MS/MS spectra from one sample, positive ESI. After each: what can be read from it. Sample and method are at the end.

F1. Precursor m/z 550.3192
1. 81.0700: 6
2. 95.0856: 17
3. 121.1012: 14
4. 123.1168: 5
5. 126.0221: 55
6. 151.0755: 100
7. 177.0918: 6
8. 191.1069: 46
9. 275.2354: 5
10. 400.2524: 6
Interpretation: Likely formula C30H47NO6S ([M+H]+, ion C30H48NO6S+). Class: Prenol lipids. Eluted at 366 s.
Peak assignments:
- 400.2524 C21H38NO4S+
- 191.1069 C12H15O2+
- 177.0918 C11H13O2+
- 151.0755 C9H11O2+
- 126.0221 C2H8NO3S+
- 123.1168 C9H15+
- 121.1012 C9H13+
- 95.0856 C7H11+
- 81.0700 C6H9+

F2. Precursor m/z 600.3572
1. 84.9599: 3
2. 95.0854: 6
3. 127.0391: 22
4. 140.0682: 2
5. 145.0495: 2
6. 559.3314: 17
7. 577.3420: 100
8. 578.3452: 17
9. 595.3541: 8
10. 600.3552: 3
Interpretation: By mass alone: 127.0391 C6H7O3+, 95.0854 C7H11+. No formula scored well. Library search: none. Eluted at 367 s.

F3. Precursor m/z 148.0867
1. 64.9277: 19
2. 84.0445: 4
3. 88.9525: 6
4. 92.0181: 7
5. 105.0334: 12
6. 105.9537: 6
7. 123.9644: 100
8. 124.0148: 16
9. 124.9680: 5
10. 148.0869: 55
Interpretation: Tentative composition C8H10N3+. This scan alone may not settle the call. Much of the strong signal is not assigned to this ion. Eluted at 369 s.

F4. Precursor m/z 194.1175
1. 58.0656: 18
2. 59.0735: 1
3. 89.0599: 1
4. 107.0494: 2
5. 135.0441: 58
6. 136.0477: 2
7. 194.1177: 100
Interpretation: Tentatively (4-carboxyphenyl)methyl-trimethylazanium, C[N+](C)(C)Cc1ccc(C(=O)O)cc1 (C11H16NO2, [M]+). Eluted at 369 s.
Peak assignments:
- 194.1177 precursor
- 135.0441 C8H7O2+
- 58.0656 C3H8N+
Candidates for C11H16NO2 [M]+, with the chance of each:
- (4-carboxyphenyl)methyl-trimethylazanium, C[N+](C)(C)Cc1ccc(C(=O)O)cc1, p=58%
- (3-carboxyphenyl)methyl-trimethylazanium, C[N+](C)(C)Cc1cccc(C(=O)O)c1, p=6%
- other, p=36%

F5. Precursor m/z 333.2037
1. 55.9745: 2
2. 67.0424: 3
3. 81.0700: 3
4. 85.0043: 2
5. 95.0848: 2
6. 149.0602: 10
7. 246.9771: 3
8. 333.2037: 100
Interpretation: Tentative composition C18H30NaO4+. Eluted at 370 s.
Peak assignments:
- 333.2037 precursor
- 149.0602 C9H9O2+
- 95.0848 C7H11+
- 81.0700 C6H9+
Candidates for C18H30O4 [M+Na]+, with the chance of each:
- 4-hydroxy-6-(2-hydroxytridecyl)-pyran-2-one, CCCCCCCCCCCC(O)Cc1cc(O)cc(=O)o1, p=11%
- Hygrophorone C12, CCCCCCCCCCCCC(=O)C1(O)C(=O)C=CC1O, p=5%
- other, p=84%

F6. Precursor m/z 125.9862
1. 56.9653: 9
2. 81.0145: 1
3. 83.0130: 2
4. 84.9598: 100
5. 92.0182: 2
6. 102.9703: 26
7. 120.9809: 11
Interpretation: Probably not a sample metabolite as such: calcium adduct ion, CaC3H4NO2+. Eluted at 370 s.

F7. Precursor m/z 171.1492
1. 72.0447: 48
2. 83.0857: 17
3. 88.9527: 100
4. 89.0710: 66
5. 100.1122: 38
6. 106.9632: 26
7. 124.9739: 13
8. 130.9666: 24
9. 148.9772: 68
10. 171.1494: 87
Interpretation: Likely formula C9H18N2O ([M+H]+, ion C9H19N2O+). Eluted at 372 s.

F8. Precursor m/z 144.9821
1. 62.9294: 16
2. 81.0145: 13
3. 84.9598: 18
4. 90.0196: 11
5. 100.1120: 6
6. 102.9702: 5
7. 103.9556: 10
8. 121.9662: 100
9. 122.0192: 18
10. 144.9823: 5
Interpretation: Reads as inorganic or metal-containing ion. Eluted at 375 s.

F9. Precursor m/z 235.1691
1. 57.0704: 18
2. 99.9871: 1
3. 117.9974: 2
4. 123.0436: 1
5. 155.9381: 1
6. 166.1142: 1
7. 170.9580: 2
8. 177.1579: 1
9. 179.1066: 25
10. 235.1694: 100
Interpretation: Tentatively 3,5-Ditert-butyl-4-hydroxybenzaldehyde, CC(C)(C)c1cc(C=O)cc(C(C)(C)C)c1O (C15H22O2, [M+H]+). This scan alone may not settle the call. Eluted at 377 s.
Peak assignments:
- 235.1694 precursor
- 179.1066 C11H15O2+
- 123.0436 C7H7O2+
- 57.0704 C4H9+
Candidates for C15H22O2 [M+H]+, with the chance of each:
- 3,5-Ditert-butyl-4-hydroxybenzaldehyde, CC(C)(C)c1cc(C=O)cc(C(C)(C)C)c1O, p=65%
- 3,5-Di-tert-butylsalicylaldehyde, CC(C)(C)c1cc(C=O)c(O)c(C(C)(C)C)c1, p=17%
- 3,5-Di-tert-butylbenzoic acid, CC(C)(C)c1cc(C(=O)O)cc(C(C)(C)C)c1, p=3%
- other, p=15%

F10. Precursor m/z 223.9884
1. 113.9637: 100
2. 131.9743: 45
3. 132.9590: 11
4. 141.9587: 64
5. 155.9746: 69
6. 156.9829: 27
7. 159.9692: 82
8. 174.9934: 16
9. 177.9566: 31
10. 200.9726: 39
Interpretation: Reads as inorganic or metal-containing ion. Eluted at 377 s.

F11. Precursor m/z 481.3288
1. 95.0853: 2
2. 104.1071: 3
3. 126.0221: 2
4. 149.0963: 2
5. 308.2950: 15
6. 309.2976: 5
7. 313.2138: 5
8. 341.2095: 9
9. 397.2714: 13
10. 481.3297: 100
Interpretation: Tentative composition C29H46NaO4+. Another ion of the same compound would help confirm this. Eluted at 377 s.
Peak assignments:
- 481.3297 precursor
- 397.2714 C24H38NaO3+
- 313.2138 C19H30NaO2+
- 149.0963 C10H13O+
- 95.0853 C7H11+

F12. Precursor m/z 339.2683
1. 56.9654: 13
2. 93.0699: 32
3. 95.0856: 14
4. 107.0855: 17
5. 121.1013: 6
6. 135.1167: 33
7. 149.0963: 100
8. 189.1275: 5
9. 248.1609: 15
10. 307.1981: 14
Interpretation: Tentative composition C24H35O+. Another ion of the same compound would help confirm this. Eluted at 377 s.
Peak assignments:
- 189.1275 C13H17O+
- 149.0963 C10H13O+
- 135.1167 C10H15+
- 121.1013 C9H13+
- 107.0855 C8H11+
- 95.0856 C7H11+
- 93.0699 C7H9+

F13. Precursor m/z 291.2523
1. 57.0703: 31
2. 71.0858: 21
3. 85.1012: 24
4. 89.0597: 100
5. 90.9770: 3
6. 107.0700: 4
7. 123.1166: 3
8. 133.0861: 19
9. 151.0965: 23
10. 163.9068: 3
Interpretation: Tentatively 2-[2-(2-decoxyethoxy)ethoxy]ethanol, CCCCCCCCCCOCCOCCOCCO or a related isomer (C16H34O4, [M+H]+). Eluted at 378 s.
Peak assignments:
- 151.0965 C6H15O4+
- 85.1012 C6H13+
- 71.0858 C5H11+
- 57.0703 C4H9+
Candidates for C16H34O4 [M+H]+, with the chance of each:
- 2-[2-(2-decoxyethoxy)ethoxy]ethanol, CCCCCCCCCCOCCOCCOCCO, p=53%
- 2-[2-(2-decan-2-yloxyethoxy)ethoxy]ethanol, CCCCCCCCC(C)OCCOCCOCCO, p=4%
- other, p=43%

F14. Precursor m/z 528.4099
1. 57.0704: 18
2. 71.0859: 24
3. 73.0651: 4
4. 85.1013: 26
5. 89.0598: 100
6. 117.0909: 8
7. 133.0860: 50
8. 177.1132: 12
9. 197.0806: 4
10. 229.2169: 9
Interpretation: Likely CCCCCCCCCCOCCOCCOCCOCCOCCOCCOCCOCCO or a close isomer (C26H54O9, [M+NH4]+). Eluted at 378 s.
Peak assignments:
- 229.2169 C14H29O2+
- 177.1132 C8H17O4+
- 133.0860 C6H13O3+
- 117.0909 C6H13O2+
- 89.0598 C4H9O2+
- 85.1013 C6H13+
- 73.0651 C4H9O+
- 71.0859 C5H11+
- 57.0704 C4H9+
Candidates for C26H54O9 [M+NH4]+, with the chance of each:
- CCCCCCCCCCOCCOCCOCCOCCOCCOCCOCCOCCO, p=71%
- other, p=29%

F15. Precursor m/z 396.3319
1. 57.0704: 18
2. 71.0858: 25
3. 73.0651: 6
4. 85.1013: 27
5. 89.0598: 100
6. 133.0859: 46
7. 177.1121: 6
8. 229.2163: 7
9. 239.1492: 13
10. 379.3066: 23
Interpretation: Tentatively 2-[2-[2-[2-(2-decoxyethoxy)ethoxy]ethoxy]ethoxy]ethanol, CCCCCCCCCCOCCOCCOCCOCCOCCO or a related isomer (C20H42O6, [M+NH4]+). Eluted at 379 s.
Peak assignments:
- 379.3066 C20H43O6+
- 239.1492 C10H23O6+
- 177.1121 C8H17O4+
- 133.0859 C6H13O3+
- 89.0598 C4H9O2+
- 85.1013 C6H13+
- 73.0651 C4H9O+
- 71.0858 C5H11+
- 57.0704 C4H9+
Candidates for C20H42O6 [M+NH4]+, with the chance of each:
- 2-[2-[2-[2-(2-decoxyethoxy)ethoxy]ethoxy]ethoxy]ethanol, CCCCCCCCCCOCCOCCOCCOCCOCCO, p=53%
- CCCCC(C)CCCCOCCOCCOCCOCCOCCO, p=6%
- CCCCCCC(C)CCOCCOCCOCCOCCOCCO, p=5%
- CC(C)CCCCCCCOCCOCCOCCOCCOCCO, p=4%
- CCCCCC(C)CCCOCCOCCOCCOCCOCCO, p=4%
- other, p=28%

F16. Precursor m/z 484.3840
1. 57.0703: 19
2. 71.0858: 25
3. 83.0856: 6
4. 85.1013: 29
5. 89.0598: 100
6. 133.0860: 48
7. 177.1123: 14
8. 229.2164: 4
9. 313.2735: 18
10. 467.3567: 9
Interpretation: Tentatively CCCCCCCCCCOCCOCCOCCOCCOCCOCCOCCO or a related isomer (C24H50O8, [M+NH4]+). Class: Organooxygen compounds. Eluted at 379 s.
Peak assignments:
- 467.3567 C24H51O8+
- 177.1123 C8H17O4+
- 133.0860 C6H13O3+
- 89.0598 C4H9O2+
- 85.1013 C6H13+
- 83.0856 C6H11+
- 71.0858 C5H11+
- 57.0703 C4H9+
Candidates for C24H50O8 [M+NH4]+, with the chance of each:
- CCCCCCCCCCOCCOCCOCCOCCOCCOCCOCCO, p=66%
- other, p=34%

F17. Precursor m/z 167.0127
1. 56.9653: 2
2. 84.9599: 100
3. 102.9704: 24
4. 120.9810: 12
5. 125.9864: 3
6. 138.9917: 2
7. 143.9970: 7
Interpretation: Reads as inorganic or metal-containing ion. Eluted at 382 s.

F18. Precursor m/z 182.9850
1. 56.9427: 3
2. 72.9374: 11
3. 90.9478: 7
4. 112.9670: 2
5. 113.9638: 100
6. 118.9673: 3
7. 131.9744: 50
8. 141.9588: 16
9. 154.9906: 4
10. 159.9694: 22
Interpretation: Reads as inorganic or metal-containing ion. Eluted at 382 s.

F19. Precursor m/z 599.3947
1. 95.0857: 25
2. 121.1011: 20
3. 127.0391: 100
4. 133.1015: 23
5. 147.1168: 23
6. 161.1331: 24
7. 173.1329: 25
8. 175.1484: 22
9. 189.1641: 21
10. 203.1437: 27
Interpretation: Likely formula C36H54O7 ([M+H]+, ion C36H55O7+). Eluted at 383 s.
Peak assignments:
- 203.1437 C14H19O+
- 189.1641 C14H21+
- 175.1484 C13H19+
- 173.1329 C13H17+
- 161.1331 C12H17+
- 147.1168 C11H15+
- 133.1015 C10H13+
- 127.0391 C6H7O3+
- 121.1011 C9H13+
- 95.0857 C7H11+

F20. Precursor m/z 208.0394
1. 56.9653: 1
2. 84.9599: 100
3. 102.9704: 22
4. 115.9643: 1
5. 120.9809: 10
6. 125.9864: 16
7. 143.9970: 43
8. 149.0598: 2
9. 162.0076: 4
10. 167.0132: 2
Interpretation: Probably not a sample metabolite as such: calcium adduct ion, CaC7H10N3O2+. Eluted at 388 s.

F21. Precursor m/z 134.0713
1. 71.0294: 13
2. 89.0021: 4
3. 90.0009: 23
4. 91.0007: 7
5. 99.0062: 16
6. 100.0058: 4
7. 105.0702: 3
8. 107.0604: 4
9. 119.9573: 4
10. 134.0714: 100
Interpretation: The ion is C7H8N3+. This scan alone may not settle the call. Eluted at 390 s.

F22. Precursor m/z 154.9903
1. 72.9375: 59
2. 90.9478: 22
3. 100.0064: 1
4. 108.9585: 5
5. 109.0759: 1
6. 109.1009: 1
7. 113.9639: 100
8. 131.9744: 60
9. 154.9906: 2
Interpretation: Reads as inorganic or metal-containing ion. Eluted at 390 s.

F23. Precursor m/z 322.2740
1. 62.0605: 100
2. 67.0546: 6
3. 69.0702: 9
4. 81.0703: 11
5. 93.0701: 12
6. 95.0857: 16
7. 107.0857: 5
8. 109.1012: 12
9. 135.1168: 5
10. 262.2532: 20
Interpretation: A weak lead: NAE 18:3, C20H35NO2, [M+H]+. Eluted at 390 s.
Peak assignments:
- 262.2532 C18H32N+
- 135.1168 C10H15+
- 109.1012 C8H13+
- 107.0857 C8H11+
- 95.0857 C7H11+
- 93.0701 C7H9+
- 81.0703 C6H9+
- 69.0702 C5H9+
- 67.0546 C5H7+
- 62.0605 C2H8NO+

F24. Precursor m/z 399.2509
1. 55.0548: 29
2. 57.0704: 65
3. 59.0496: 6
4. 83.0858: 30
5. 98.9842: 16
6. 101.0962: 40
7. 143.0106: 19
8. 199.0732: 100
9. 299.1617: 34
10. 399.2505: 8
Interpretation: [M+H]+ of C18H39O7P, probably Tri(butoxyethyl)phosphate, CCCCOCCOP(=O)(OCCOCCCC)OCCOCCCC. Eluted at 391 s.
Peak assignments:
- 399.2505 precursor
- 299.1617 C12H28O6P+ from *OP(=O)(OCCOCCCC)OCCOCCCC
- 199.0732 C6H16O5P+
- 143.0106 C2H8O5P+
- 101.0962 C6H13O+ from *CCOCCCC
- 98.9842 H4O4P+
- 83.0858 C6H11+
- 59.0496 C3H7O+
- 57.0704 C4H9+ from *CCCC
- 55.0548 C4H7+
Candidates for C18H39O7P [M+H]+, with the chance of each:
- Tri(butoxyethyl)phosphate, CCCCOCCOP(=O)(OCCOCCCC)OCCOCCCC, p=86%
- other, p=14%

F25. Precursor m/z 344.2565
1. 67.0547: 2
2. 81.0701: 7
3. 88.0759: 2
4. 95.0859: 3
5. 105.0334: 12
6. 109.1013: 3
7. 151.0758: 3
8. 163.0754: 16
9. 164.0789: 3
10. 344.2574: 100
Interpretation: Tentative composition C20H35NNaO2+. Another ion of the same compound would help confirm this. Eluted at 392 s.
Peak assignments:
- 344.2574 precursor
- 163.0754 C10H11O2+
- 151.0758 C9H11O2+
- 109.1013 C8H13+
- 105.0334 C7H5O+
- 95.0859 C7H11+
- 88.0759 C4H10NO+
- 81.0701 C6H9+
- 67.0547 C5H7+

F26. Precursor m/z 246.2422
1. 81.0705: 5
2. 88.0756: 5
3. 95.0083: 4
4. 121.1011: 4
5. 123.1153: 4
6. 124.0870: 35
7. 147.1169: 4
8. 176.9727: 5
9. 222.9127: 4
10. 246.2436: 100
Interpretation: Tentative composition C14H32NO2+. Eluted at 392 s.

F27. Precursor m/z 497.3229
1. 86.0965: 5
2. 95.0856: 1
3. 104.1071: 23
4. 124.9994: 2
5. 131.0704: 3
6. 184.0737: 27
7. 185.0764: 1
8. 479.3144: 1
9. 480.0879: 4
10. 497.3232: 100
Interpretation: By mass alone: 131.0704 C6H11O3+, 104.1071 C5H14NO+, 86.0965 C5H12N+. Possible markers: 104.1071 (choline). No formula scored well. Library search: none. Eluted at 393 s.

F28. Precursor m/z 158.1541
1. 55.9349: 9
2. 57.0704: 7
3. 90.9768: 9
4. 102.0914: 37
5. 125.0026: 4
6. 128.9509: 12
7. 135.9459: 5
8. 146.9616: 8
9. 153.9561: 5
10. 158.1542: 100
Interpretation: Likely formula C9H19NO ([M+H]+, ion C9H20NO+). Eluted at 393 s.

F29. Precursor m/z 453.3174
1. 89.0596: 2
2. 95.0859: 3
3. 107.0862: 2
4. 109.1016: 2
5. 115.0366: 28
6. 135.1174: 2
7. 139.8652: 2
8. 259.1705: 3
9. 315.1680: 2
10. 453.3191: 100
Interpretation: Likely formula C24H46O6 ([M+Na]+, ion C24H46NaO6+). This scan alone may not settle the call. Eluted at 394 s.
Peak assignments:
- 453.3191 precursor
- 135.1174 C10H15+
- 115.0366 C3H8NaO3+
- 109.1016 C8H13+
- 107.0862 C8H11+
- 95.0859 C7H11+

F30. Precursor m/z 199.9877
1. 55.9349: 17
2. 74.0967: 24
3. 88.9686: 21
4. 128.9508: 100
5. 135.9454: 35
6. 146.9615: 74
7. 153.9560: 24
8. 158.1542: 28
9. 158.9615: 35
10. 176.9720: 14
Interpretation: Reads as inorganic or metal-containing ion. Eluted at 397 s.

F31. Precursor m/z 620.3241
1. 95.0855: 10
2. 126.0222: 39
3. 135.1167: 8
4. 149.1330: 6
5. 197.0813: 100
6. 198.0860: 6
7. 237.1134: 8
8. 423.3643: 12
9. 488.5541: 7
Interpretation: By mass alone: 149.1330 C11H17+, 135.1167 C10H15+, 95.0855 C7H11+. No formula scored well. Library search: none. Eluted at 398 s.

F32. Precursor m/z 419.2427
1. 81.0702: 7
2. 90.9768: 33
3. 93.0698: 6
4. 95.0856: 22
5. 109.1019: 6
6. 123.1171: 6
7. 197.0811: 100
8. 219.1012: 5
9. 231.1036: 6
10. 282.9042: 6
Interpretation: Likely formula C24H34O6 ([M+H]+, ion C24H35O6+). Eluted at 399 s.
Peak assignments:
- 219.1012 C13H15O3+
- 197.0811 C10H13O4+
- 123.1171 C9H15+
- 109.1019 C8H13+
- 95.0856 C7H11+
- 93.0698 C7H9+
- 81.0702 C6H9+

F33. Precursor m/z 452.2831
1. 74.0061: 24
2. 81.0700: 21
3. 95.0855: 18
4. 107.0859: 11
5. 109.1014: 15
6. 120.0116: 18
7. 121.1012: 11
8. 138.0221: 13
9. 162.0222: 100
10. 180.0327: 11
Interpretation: Tentatively CC(=O)NC(CS(=O)CC=C(C)CCC=C(C)CCC=C(C)CCC=C(C)C)C(=O)O (C25H41NO4S, [M+H]+). Eluted at 400 s.
Peak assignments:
- 180.0327 C5H10NO4S+
- 162.0222 C5H8NO3S+
- 138.0221 C3H8NO3S+
- 121.1012 C9H13+
- 120.0116 C3H6NO2S+
- 109.1014 C8H13+
- 107.0859 C8H11+
- 95.0855 C7H11+
- 81.0700 C6H9+
- 74.0061 C2H4NS+
Candidates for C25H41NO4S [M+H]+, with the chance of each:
- CC(=O)NC(CS(=O)CC=C(C)CCC=C(C)CCC=C(C)CCC=C(C)C)C(=O)O, p=53%
- other, p=47%

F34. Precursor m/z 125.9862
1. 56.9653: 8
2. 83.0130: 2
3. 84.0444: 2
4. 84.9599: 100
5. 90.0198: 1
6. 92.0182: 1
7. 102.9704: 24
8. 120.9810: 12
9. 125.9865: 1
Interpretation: Probably not a sample metabolite as such: calcium adduct ion, CaC3H4NO2+. Eluted at 402 s.
